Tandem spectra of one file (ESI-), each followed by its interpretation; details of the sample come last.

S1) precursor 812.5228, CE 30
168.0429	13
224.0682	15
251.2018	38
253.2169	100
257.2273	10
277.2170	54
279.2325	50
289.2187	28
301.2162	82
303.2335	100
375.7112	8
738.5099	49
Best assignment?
Likely formula C47H76NO8P ([M-H]-, ion C47H75NO8P-). Likely class: Glycerophospholipids. The spectrum may be mixed. RT 8.0 min.
Peaks: 168.0429 C4H11NO4P- | 224.0682 C11H12O5-• | 251.2018 C16H27O2- | 253.2169 C16H29O2- | 257.2273 C19H29- | 277.2170 C18H29O2- | 279.2325 C18H31O2- | 303.2335 C20H31O2-
Possible structures for C47H76NO8P [M-H]- (probability): CCC=CCC=CCC=CCC=CCC=CCCCC(=O)OC(COC(=O)CCCCCCC=CCC=CCC=CCC=CCC)COP(=O)(O)OCCN(C)C 0.26 | CCC=CCC=CCC=CCC=CCC=CCC=CCCC(=O)OCC(COP(=O)(O)OCCN(C)C)OC(=O)CCCCCCCC=CCC=CCC=CCC 0.05 | PE-NMe2(18:3(6Z,9Z,12Z)/22:6(4Z,7Z,10Z,13Z,16Z,19Z)), CCC=CCC=CCC=CCC=CCC=CCC=CCCC(=O)OC(COC(=O)CCCCC=CCC=CCC=CCCCCC)COP(=O)(O)OCCN(C)C 0.05 | other 0.64

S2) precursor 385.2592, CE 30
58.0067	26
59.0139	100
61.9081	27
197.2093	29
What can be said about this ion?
Tentative composition C21H37O6-. The spectrum may be mixed. RT 7.4 min.
Peaks: 59.0139 C2H3O2-

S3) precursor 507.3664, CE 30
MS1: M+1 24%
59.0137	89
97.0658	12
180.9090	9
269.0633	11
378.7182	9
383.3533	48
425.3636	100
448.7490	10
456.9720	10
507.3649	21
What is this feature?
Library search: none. No confident formula. RT 7.2 min.

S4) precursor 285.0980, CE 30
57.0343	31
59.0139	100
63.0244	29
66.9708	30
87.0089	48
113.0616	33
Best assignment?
Tentative composition C13H17O7-. This ion alone may not settle the call. The spectrum may be mixed. RT 8.8 min.
Peaks: 57.0343 C3H5O- | 59.0139 C2H3O2- | 63.0244 C5H3- | 87.0089 C3H3O3- | 113.0616 C6H9O2-

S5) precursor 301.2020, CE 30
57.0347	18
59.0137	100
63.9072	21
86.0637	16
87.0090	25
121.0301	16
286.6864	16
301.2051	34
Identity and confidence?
Tentative composition C16H29O5-. The spectrum may be mixed. RT 9.2 min.
Peaks: 57.0347 C3H5O- | 59.0137 C2H3O2- | 87.0090 C3H3O3- | 121.0301 C7H5O2- | 301.2051 C16H29O5- (precursor)

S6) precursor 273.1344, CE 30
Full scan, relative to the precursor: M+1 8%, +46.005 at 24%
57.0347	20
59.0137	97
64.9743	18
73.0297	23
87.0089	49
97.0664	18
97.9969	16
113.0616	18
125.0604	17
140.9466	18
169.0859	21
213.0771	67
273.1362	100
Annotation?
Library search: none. Formula candidates: C13H21O6- 0.81. Top candidate: [M-H]- of C13H22O6. If C13H21O6-: assigned ions: 213.0771 C10H13O5-, 125.0604 C7H9O2-, 113.0616 C6H9O2-, 97.0664 C6H9O-, 87.0089 C3H3O3-, 73.0297 C3H5O2-, 59.0137 C2H3O2-, 57.0347 C3H5O-. RT 8.8 min.

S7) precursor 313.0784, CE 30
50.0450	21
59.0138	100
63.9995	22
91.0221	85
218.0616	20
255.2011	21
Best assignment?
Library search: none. Formula candidates: C11H21O6S2- 0.37. The spectrum may be mixed. RT 7.0 min.

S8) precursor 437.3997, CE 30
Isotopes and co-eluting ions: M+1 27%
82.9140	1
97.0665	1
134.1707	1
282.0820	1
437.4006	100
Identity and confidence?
Tentative composition C28H53O3-. RT 8.2 min.

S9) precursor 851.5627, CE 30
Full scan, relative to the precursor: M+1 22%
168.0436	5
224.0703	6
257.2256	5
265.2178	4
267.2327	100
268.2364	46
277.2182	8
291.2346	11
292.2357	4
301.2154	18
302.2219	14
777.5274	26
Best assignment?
Tentative composition C47H81NO10P-. What was isolated is the M+1 isotope of that ion. RT 8.1 min.

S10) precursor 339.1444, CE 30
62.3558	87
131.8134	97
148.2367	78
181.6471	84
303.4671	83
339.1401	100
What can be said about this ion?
Tentative composition C17H23O7-. This ion alone may not settle the call. The spectrum may be mixed. RT 7.7 min.

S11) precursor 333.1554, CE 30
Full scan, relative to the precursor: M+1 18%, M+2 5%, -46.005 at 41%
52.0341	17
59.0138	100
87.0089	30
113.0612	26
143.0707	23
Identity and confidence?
Tentative composition C15H25O8-. RT 7.7 min.
Peaks: 59.0138 C2H3O2- | 87.0089 C3H3O3- | 113.0612 C6H9O2- | 143.0707 C7H11O3-

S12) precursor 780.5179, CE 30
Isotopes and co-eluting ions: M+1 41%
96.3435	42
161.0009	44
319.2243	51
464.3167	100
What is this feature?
Tentative composition C43H75NO9P-. RT 7.8 min.

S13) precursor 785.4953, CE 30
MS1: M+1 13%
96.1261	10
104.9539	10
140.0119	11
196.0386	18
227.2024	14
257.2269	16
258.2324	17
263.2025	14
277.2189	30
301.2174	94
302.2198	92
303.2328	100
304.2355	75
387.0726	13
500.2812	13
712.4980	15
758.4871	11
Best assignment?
Lipid PE 40:9 (C45H72NO8P, [M-H]-); chains and positions are not fixed. What was isolated is the M+1 isotope of that ion. RT 7.7 min.

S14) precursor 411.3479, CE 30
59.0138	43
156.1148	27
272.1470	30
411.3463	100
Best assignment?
Tentative composition C25H47O4-. This scan alone may not settle the call. The spectrum may be mixed. RT 7.3 min.
Peaks: 59.0138 C2H3O2- | 411.3463 C25H47O4- (precursor)

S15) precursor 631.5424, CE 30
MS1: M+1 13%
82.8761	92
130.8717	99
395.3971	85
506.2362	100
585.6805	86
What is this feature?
Likely inorganic or metal-containing ion. RT 9.3 min.

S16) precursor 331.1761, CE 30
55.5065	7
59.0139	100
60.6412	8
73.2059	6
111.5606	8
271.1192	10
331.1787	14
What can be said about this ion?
Composition C16H27O7-; not identified further. This scan alone may not settle the call. The spectrum may be mixed. RT 7.5 min.
Peaks: 59.0139 C2H3O2- | 271.1192 C13H19O6- | 331.1787 C16H27O7- (precursor)

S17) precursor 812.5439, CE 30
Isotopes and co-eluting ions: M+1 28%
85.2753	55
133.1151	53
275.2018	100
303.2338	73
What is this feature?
Tentative composition C44H79NO10P-. RT 8.8 min.
Peaks: 275.2018 C18H27O2- | 303.2338 C20H31O2-

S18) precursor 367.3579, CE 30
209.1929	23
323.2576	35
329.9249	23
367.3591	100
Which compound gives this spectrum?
Tentative composition C24H47O2-. The spectrum may be mixed. RT 8.6 min.

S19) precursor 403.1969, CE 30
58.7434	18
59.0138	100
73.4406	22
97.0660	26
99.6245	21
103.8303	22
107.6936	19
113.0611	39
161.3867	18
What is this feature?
Composition C19H31O9-; not identified further. The spectrum may be mixed. RT 7.3 min.
Peaks: 59.0138 C2H3O2- | 97.0660 C6H9O- | 113.0611 C6H9O2-

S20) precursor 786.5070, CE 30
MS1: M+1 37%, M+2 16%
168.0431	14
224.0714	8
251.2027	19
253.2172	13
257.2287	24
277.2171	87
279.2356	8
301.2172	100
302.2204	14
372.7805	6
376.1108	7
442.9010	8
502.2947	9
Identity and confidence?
Likely formula C45H74NO8P ([M-H]-, ion C45H73NO8P-). Likely class: Glycerophospholipids. RT 7.3 min.
Peaks: 168.0431 C4H11NO4P- | 224.0714 C14H10NO2- | 251.2027 C16H27O2- | 253.2172 C16H29O2- | 277.2171 C18H29O2- | 301.2172 C20H29O2- | 376.1108 C22H19NO3P- | 502.2947 C25H45NO7P-
Possible structures for C45H74NO8P [M-H]- (probability): CCC=CCC=CCC=CCC=CCC=CCCCC(=O)OC(COC(=O)CCCCCCCC=CCC=CCC=CCC)COP(=O)(O)OCCN(C)C 0.21 | CCC=CCC=CCC=CCC=CCC=CCCCC(=O)OCC(COP(=O)(O)OCCN(C)C)OC(=O)CCCCCCCC=CCC=CCC=CCC 0.14 | other 0.65

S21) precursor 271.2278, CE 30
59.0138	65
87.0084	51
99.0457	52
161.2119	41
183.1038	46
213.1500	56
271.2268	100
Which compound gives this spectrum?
Tentative composition C16H31O3-. This ion alone may not settle the call. The spectrum may be mixed. RT 8.5 min.
Peaks: 59.0138 C2H3O2- | 87.0084 C3H3O3- | 99.0457 C5H7O2- | 213.1500 C12H21O3- | 271.2268 C16H31O3- (precursor)

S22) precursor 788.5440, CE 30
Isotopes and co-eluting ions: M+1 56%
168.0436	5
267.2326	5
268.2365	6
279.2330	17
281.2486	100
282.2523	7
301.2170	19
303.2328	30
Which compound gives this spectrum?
Likely formula C41H78NO8P ([M+HCOO]-, ion C42H79NO10P-). Likely class: Glycerophospholipids. RT 9.4 min.
Peaks: 168.0436 C4H11NO4P- | 267.2326 C17H31O2- | 279.2330 C18H31O2- | 281.2486 C18H33O2- | 301.2170 C20H29O2- | 303.2328 C20H31O2-

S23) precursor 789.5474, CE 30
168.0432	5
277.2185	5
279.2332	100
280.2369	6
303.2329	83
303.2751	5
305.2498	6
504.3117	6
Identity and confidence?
Composition C42H79NO10P-; not identified further. Likely class: Glycerophospholipids. What was isolated is the M+1 isotope of that ion. RT 9.2 min.

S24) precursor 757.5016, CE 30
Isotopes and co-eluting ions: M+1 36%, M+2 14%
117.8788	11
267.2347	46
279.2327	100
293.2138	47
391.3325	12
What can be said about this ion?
Composition C41H74O10P-; not identified further. This scan alone may not settle the call. RT 8.7 min.

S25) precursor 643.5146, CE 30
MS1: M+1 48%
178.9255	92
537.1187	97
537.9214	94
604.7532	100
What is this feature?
Likely inorganic or metal-containing ion. RT 9.4 min.

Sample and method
Instrument: Thermo Orbitrap ID-X Tribrid
Study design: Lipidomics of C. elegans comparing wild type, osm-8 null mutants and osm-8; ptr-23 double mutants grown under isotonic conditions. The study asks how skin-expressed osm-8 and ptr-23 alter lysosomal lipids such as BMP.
Sample: method: negative mode lipidomics, C18; run type: pooled QC; chromatography: Reversed phase; Thermo Accucore Vanquish C18+ UHPLC (100 x 2.1mm, 1.5um); material: Worms
Data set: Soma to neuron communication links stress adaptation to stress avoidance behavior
